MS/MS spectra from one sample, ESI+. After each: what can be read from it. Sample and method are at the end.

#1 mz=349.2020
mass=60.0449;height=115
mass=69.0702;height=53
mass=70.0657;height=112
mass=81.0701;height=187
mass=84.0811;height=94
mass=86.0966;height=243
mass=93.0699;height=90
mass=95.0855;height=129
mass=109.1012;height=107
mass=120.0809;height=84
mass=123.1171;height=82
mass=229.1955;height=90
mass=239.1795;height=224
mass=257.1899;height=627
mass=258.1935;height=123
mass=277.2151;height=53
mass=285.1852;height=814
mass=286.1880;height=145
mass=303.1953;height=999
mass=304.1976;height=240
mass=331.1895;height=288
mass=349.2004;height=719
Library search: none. Formula: undetermined. Neutral losses: CH2O2 to 303.1953, CH2O2 + H2O to 285.1852. Fragments with one fitting formula: 123.1171 C9H15+, 109.1012 C8H13+, 95.0855 C7H11+, 93.0699 C7H9+, 86.0966 C5H12N+, 84.0811 C5H10N+, 81.0701 C6H9+, 70.0657 C4H8N+, 69.0702 C5H9+, 60.0449 C2H6NO+. Retention 3.3 min.

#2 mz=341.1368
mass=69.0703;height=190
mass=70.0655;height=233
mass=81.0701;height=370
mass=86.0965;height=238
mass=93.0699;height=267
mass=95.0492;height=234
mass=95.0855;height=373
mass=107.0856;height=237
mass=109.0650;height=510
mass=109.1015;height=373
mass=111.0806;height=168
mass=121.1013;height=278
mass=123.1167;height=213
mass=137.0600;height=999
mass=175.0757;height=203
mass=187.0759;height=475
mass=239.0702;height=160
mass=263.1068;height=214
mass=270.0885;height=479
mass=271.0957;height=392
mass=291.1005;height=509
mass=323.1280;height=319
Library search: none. Tentative formulas, best first: C12H25N2O7S+ 0.16. Neutral losses: H2O to 323.1280. Fragments with one fitting formula: 123.1167 C9H15+, 121.1013 C9H13+, 109.1015 C8H13+, 107.0856 C8H11+, 95.0855 C7H11+, 93.0699 C7H9+, 86.0965 C5H12N+, 81.0701 C6H9+, 70.0655 C4H8N+, 69.0703 C5H9+. Retention 3.4 min.

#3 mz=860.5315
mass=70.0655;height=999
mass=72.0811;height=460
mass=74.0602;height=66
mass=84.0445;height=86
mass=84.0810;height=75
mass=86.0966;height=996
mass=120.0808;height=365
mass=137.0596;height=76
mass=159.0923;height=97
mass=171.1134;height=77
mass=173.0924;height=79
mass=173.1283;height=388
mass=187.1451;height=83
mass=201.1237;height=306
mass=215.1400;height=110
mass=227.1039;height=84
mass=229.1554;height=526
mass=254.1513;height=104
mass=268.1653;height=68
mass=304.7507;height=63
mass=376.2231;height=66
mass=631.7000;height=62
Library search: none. Formula: undetermined. Fragments with one fitting formula: 86.0966 C5H12N+, 84.0810 C5H10N+, 84.0445 C4H6NO+, 74.0602 C3H8NO+, 72.0811 C4H10N+, 70.0655 C4H8N+. Retention 3.4 min.

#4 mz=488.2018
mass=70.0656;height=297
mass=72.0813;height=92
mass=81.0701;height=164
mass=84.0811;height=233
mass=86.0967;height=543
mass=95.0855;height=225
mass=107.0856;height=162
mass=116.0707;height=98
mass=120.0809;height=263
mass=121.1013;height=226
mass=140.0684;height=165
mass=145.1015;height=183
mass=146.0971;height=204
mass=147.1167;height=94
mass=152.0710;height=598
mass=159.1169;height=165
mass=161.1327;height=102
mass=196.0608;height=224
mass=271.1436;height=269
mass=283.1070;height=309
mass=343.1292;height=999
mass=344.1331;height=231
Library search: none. Formula: undetermined. Fragments with one fitting formula: 161.1327 C12H17+, 159.1169 C12H15+, 147.1167 C11H15+, 146.0971 C10H12N+, 145.1015 C11H13+, 121.1013 C9H13+, 116.0707 C5H10NO2+, 107.0856 C8H11+, 95.0855 C7H11+, 86.0967 C5H12N+, 84.0811 C5H10N+, 81.0701 C6H9+, 72.0813 C4H10N+, 70.0656 C4H8N+. Retention 3.4 min.

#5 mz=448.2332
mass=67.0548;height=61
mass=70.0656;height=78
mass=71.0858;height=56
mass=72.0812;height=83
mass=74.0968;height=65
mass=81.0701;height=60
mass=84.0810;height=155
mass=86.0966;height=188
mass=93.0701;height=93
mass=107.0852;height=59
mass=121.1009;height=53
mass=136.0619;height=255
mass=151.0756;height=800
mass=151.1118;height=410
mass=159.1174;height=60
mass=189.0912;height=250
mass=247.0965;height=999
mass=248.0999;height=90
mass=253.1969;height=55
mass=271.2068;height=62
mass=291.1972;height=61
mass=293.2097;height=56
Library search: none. Formula: undetermined. Fragments with one fitting formula: 159.1174 C12H15+, 121.1009 C9H13+, 107.0852 C8H11+, 93.0701 C7H9+, 86.0966 C5H12N+, 84.0810 C5H10N+, 81.0701 C6H9+, 74.0968 C4H12N+, 72.0812 C4H10N+, 71.0858 C5H11+, 70.0656 C4H8N+, 67.0548 C5H7+. Retention 3.5 min.

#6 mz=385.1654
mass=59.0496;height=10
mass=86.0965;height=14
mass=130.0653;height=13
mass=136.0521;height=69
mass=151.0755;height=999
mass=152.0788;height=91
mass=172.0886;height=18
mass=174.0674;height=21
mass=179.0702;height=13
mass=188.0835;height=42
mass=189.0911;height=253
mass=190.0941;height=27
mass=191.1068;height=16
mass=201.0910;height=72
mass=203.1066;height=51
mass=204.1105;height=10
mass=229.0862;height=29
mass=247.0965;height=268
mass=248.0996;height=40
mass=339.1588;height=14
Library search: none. Formula: undetermined. Retention 3.5 min.

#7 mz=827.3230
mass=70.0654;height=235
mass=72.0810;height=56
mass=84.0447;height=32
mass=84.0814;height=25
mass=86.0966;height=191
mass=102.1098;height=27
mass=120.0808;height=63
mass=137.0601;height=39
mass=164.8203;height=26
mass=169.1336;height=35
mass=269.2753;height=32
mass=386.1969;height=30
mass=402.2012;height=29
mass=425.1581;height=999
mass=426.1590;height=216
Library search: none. Formula: undetermined. Fragments with one fitting formula: 86.0966 C5H12N+, 72.0810 C4H10N+, 70.0654 C4H8N+. Retention 3.5 min.

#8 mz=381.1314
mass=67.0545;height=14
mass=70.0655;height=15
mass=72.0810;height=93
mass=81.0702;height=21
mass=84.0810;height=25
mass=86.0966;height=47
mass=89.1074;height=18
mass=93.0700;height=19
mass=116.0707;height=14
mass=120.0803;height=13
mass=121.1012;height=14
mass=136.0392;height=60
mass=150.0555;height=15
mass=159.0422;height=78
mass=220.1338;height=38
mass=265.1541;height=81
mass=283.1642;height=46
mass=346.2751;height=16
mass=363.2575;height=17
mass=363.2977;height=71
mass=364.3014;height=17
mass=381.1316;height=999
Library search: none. Formula: undetermined. Fragments with one fitting formula: 121.1012 C9H13+, 116.0707 C5H10NO2+, 93.0700 C7H9+, 89.1074 C4H13N2+, 86.0966 C5H12N+, 84.0810 C5H10N+, 81.0702 C6H9+, 72.0810 C4H10N+, 70.0655 C4H8N+, 67.0545 C5H7+. Retention 3.6 min.

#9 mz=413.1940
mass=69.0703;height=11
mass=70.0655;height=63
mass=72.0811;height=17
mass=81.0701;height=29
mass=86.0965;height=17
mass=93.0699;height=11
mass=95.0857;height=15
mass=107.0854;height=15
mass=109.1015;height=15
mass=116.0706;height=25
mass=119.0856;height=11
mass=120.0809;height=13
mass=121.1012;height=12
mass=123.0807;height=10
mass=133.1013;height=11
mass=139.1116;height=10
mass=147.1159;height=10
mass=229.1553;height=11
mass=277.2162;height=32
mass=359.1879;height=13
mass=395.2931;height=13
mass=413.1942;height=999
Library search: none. Formula: undetermined. Fragments with one fitting formula: 133.1013 C10H13+, 121.1012 C9H13+, 119.0856 C9H11+, 116.0706 C5H10NO2+, 109.1015 C8H13+, 107.0854 C8H11+, 95.0857 C7H11+, 93.0699 C7H9+, 86.0965 C5H12N+, 81.0701 C6H9+, 72.0811 C4H10N+, 70.0655 C4H8N+, 69.0703 C5H9+. Retention 3.6 min.

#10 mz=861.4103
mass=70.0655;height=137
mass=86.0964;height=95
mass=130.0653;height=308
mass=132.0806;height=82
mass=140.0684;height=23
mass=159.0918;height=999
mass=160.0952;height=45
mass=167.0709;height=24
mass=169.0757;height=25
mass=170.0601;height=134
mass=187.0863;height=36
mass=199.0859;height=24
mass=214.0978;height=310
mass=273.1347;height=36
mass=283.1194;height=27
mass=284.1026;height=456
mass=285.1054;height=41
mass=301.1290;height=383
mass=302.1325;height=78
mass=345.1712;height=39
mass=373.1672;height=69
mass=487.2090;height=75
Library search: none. Formula: undetermined. Fragments with one fitting formula: 159.0918 C10H11N2+, 132.0806 C9H10N+, 130.0653 C9H8N+, 86.0964 C5H12N+, 70.0655 C4H8N+. Retention 3.7 min.

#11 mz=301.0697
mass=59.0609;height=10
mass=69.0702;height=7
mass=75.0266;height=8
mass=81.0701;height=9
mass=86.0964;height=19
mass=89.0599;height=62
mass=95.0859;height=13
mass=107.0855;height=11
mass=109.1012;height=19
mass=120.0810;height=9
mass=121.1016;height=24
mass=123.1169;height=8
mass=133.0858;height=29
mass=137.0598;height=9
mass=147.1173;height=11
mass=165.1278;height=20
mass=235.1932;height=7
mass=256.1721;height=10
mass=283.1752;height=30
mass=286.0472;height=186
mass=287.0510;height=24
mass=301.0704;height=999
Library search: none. Tentative formulas, best first: C10H14N4O5P+ 0.17. Fragments with one fitting formula: 107.0855 C8H11+, 95.0859 C7H11+, 89.0599 C4H9O2+, 86.0964 C5H12N+, 81.0701 C6H9+, 59.0609 C2H7N2+. Retention 3.7 min.

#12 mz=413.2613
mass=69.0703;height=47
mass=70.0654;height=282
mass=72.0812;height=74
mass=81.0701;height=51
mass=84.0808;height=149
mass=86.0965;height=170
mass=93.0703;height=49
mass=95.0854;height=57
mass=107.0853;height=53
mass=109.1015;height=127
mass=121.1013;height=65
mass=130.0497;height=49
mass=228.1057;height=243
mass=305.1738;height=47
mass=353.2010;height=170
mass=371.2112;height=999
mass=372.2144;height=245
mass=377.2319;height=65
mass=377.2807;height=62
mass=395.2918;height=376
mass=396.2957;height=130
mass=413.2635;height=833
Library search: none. Formula: undetermined. Fragments with one fitting formula: 121.1013 C9H13+, 109.1015 C8H13+, 107.0853 C8H11+, 95.0854 C7H11+, 86.0965 C5H12N+, 84.0808 C5H10N+, 81.0701 C6H9+, 72.0812 C4H10N+, 70.0654 C4H8N+. Retention 3.7 min.

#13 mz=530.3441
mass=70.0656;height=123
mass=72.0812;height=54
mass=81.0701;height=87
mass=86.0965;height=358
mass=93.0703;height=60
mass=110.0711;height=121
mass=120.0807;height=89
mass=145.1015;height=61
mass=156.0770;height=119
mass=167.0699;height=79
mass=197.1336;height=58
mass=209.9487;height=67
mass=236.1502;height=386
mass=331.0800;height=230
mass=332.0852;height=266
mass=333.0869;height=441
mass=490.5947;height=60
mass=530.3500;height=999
Best ion formula, uncertain: C31H48NO6+. This ion alone may not settle the call. Retention 3.8 min.
Fragment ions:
  70.0656 = C4H8N+
  72.0812 = C4H10N+
  81.0701 = C6H9+
  86.0965 = C5H12N+
  93.0703 = C7H9+
  145.1015 = C11H13+
  167.0699 = C9H11O3+
  197.1336 = C15H17+
  236.1502 = C10H22NO5+
  530.3500 = precursor

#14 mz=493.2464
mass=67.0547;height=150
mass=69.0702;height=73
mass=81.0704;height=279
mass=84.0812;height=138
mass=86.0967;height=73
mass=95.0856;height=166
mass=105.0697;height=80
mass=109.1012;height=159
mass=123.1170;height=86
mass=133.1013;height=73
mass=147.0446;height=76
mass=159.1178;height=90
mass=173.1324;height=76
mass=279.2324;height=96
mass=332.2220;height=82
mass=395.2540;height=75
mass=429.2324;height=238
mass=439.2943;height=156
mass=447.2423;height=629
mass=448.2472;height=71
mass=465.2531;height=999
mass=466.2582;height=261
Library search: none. Tentative formulas, best first: C32H33N2O3+ 0.10. Neutral losses: CO to 465.2531, CH2O2 to 447.2423, CH2O2 + H2O to 429.2324. Fragments with one fitting formula: 173.1324 C13H17+, 159.1178 C12H15+, 133.1013 C10H13+, 123.1170 C9H15+, 109.1012 C8H13+, 105.0697 C8H9+, 95.0856 C7H11+, 86.0967 C5H12N+, 84.0812 C5H10N+, 81.0704 C6H9+, 69.0702 C5H9+, 67.0547 C5H7+. Retention 4.0 min.

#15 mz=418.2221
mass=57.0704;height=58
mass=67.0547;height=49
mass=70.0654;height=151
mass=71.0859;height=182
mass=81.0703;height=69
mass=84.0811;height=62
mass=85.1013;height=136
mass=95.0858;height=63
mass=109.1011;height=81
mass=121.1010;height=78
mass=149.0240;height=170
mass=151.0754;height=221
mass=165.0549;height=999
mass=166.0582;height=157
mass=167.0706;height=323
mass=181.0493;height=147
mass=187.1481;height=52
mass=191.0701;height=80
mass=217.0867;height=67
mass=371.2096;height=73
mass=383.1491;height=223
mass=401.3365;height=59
Best ion formula, uncertain: C23H32NO6+. Retention 4.0 min.
Fragment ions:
  57.0704 = C4H9+
  67.0547 = C5H7+
  70.0654 = C4H8N+
  71.0859 = C5H11+
  81.0703 = C6H9+
  84.0811 = C5H10N+
  85.1013 = C6H13+
  95.0858 = C7H11+
  109.1011 = C8H13+
  121.1010 = C9H13+
  149.0240 = C8H5O3+
  151.0754 = C9H11O2+
  165.0549 = C9H9O3+
  167.0706 = C9H11O3+
  181.0493 = C9H9O4+
  187.1481 = C14H19+
  191.0701 = C11H11O3+
  217.0867 = C13H13O3+

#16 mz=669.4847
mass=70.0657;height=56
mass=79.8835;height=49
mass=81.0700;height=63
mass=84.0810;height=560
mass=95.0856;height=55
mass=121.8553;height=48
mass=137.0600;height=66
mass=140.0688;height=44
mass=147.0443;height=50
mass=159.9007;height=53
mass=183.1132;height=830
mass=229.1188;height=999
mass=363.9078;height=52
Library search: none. Tentative formulas, best first: C40H65N2O6+ 0.11. Fragments with one fitting formula: 95.0856 C7H11+, 84.0810 C5H10N+, 81.0700 C6H9+, 70.0657 C4H8N+. Retention 4.2 min.

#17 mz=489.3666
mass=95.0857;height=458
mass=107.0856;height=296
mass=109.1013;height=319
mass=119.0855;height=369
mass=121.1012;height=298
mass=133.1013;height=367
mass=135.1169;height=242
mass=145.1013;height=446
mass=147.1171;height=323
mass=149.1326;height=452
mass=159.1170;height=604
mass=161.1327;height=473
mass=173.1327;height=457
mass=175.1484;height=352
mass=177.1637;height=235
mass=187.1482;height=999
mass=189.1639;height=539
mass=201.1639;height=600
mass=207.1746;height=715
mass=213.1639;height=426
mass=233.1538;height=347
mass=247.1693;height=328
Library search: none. Tentative formulas, best first: C29H49N2O4+ 0.15. Fragments with one fitting formula: 173.1327 C13H17+, 161.1327 C12H17+, 159.1170 C12H15+, 149.1326 C11H17+, 147.1171 C11H15+, 145.1013 C11H13+, 135.1169 C10H15+, 133.1013 C10H13+, 121.1012 C9H13+, 119.0855 C9H11+, 109.1013 C8H13+, 107.0856 C8H11+, 95.0857 C7H11+. Retention 4.2 min.

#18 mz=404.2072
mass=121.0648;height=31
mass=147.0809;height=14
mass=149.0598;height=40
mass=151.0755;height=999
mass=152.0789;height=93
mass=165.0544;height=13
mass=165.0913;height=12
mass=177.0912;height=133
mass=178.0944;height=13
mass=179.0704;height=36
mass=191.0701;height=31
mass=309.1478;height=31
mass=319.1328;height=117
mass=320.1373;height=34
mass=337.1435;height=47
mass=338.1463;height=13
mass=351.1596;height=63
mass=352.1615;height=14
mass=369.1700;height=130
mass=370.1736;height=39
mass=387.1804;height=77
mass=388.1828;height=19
[M+NH4]+ of C22H26O6; best candidate, uncertain: Arctigenin methyl ether, COc1ccc(CC2COC(=O)C2Cc2ccc(OC)c(OC)c2)cc1OC. Likely class: Furanoid lignans. Retention 4.3 min.
Ranked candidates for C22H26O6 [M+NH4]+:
  Arctigenin methyl ether, COc1ccc(CC2COC(=O)C2Cc2ccc(OC)c(OC)c2)cc1OC 0.64
  CCOc1cc(CC2C(=O)OCC2Cc2ccc(OC)c(OC)c2)ccc1O 0.05
  other 0.31
Fragment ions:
  149.0598 = C9H9O2+
  151.0755 = C9H11O2+
  177.0912 = C11H13O2+
  319.1328 = C21H19O3+ (loss of CH11NO3)
  337.1435 = C21H21O4+ (loss of CH9NO2)
  351.1596 = C22H23O4+ (loss of 2 H2O + NH3)
  369.1700 = C22H25O5+ (loss of H2O + NH3)
  387.1804 = C22H27O6+ (loss of NH3)

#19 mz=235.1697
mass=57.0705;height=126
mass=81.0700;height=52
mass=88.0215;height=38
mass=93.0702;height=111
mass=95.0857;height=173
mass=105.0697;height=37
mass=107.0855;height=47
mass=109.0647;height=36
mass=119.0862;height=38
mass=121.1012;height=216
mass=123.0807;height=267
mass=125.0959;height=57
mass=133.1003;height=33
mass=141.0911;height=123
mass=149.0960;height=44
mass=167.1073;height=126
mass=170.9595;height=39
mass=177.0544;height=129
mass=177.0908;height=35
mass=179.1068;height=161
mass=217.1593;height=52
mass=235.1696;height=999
C15H23O2+; most likely C15H22O2 as [M+H]+. No structure assigned. Retention 4.5 min.
Fragment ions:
  57.0705 = C4H9+
  81.0700 = C6H9+
  93.0702 = C7H9+
  95.0857 = C7H11+
  105.0697 = C8H9+
  107.0855 = C8H11+
  109.0647 = C7H9O+
  119.0862 = C9H11+
  121.1012 = C9H13+
  123.0807 = C8H11O+
  125.0959 = C8H13O+
  133.1003 = C10H13+
  141.0911 = C8H13O2+ (loss of C7H10)
  149.0960 = C10H13O+ (loss of C5H10O)
  167.1073 = C10H15O2+ (loss of C5H8)
  177.0908 = C11H13O2+ (loss of C4H10)
  179.1068 = C11H15O2+ (loss of C4H8)
  217.1593 = C15H21O+ (loss of H2O)
  235.1696 = precursor

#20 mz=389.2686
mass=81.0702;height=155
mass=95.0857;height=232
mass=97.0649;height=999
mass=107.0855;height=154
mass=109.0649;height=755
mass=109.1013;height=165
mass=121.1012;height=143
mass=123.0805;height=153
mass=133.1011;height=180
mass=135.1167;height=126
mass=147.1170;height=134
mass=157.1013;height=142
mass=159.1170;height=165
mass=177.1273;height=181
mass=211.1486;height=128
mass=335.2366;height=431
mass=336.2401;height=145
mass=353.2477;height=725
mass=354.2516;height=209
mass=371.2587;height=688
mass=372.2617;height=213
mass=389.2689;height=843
[M+H]+ of C24H36O4; a weak lead is 12beta-Hydroxy-3-oxochol-4-en-24-oic Acid, CC(CCC(=O)O)C1CCC2C3CCC4=CC(=O)CCC4(C)C3CC(O)C12C or something close to it. Likely class: Steroids and steroid derivatives. Retention 4.6 min.
Ranked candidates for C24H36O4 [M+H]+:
  12beta-Hydroxy-3-oxochol-4-en-24-oic Acid, CC(CCC(=O)O)C1CCC2C3CCC4=CC(=O)CCC4(C)C3CC(O)C12C 0.34
  7alpha-hydroxy-3-oxochol-4-en-24-oate, CC(CCC(=O)O)C1CCC2C3C(O)CC4=CC(=O)CCC4(C)C3CCC12C 0.09
  CC(CCC(=O)O)C1CCC2C3CCC4=CC(=O)CCC4(C)C3(O)CCC12C 0.06
  6beta-Hydroxy-3-oxochol-4-en-24-oic Acid, CC(CCC(=O)O)C1CCC2C3CC(O)C4=CC(=O)CCC4(C)C3CCC12C 0.06
  other 0.45
Fragment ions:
  81.0702 = C6H9+
  95.0857 = C7H11+
  97.0649 = C6H9O+
  107.0855 = C8H11+
  109.0649 = C7H9O+
  109.1013 = C8H13+
  121.1012 = C9H13+
  123.0805 = C8H11O+
  133.1011 = C10H13+
  135.1167 = C10H15+
  147.1170 = C11H15+
  157.1013 = C12H13+
  159.1170 = C12H15+
  177.1273 = C12H17O+
  211.1486 = C16H19+
  335.2366 = C24H31O+ (loss of 3 H2O)
  353.2477 = C24H33O2+ (loss of 2 H2O)
  371.2587 = C24H35O3+ (loss of H2O)
  389.2689 = precursor

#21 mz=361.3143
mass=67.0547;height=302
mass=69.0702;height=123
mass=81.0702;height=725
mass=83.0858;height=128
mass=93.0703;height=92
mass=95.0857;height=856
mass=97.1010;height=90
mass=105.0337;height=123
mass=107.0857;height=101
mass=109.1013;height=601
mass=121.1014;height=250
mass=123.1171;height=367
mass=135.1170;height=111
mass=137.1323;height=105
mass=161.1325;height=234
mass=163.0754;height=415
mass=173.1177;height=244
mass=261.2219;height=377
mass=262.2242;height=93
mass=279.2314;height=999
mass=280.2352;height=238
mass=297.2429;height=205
C20H42NO4+; most likely C20H38O4 as [M+NH4]+. No structure assigned. What was isolated is the M+1 isotope of that ion. Retention 4.7 min.

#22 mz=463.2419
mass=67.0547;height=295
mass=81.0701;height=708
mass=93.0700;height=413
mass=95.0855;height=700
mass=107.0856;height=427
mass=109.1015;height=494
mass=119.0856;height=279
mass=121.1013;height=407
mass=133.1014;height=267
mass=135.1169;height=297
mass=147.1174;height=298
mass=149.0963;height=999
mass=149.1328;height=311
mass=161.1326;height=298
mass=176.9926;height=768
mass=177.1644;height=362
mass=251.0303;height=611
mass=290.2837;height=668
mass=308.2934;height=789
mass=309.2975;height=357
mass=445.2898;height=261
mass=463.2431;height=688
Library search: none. Formula: undetermined. Fragments with one fitting formula: 161.1326 C12H17+, 149.1328 C11H17+, 147.1174 C11H15+, 135.1169 C10H15+, 133.1014 C10H13+, 121.1013 C9H13+, 119.0856 C9H11+, 109.1015 C8H13+, 107.0856 C8H11+, 95.0855 C7H11+, 93.0700 C7H9+, 81.0701 C6H9+, 67.0547 C5H7+. Retention 5.1 min.

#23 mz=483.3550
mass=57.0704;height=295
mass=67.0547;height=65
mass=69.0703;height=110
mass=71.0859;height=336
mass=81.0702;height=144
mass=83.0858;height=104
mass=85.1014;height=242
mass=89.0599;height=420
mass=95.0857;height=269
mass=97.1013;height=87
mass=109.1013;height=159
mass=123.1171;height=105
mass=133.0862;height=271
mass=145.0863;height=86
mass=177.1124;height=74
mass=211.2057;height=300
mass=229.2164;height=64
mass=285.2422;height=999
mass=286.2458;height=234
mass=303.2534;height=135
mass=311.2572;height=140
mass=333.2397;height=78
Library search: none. Tentative formulas, best first: C25H47N4O5+ 0.15. Fragments with one fitting formula: 123.1171 C9H15+, 109.1013 C8H13+, 97.1013 C7H13+, 95.0857 C7H11+, 89.0599 C4H9O2+, 85.1014 C6H13+, 83.0858 C6H11+, 81.0702 C6H9+, 71.0859 C5H11+, 69.0703 C5H9+, 67.0547 C5H7+, 57.0704 C4H9+. Retention 5.1 min.

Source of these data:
Source: Mus musculus
Mass spectrometer: QExactive
Run details: time: 2 weeks; strain: DBA/2J; material: feces
Study: Mouse Paroxetine administration
MassIVE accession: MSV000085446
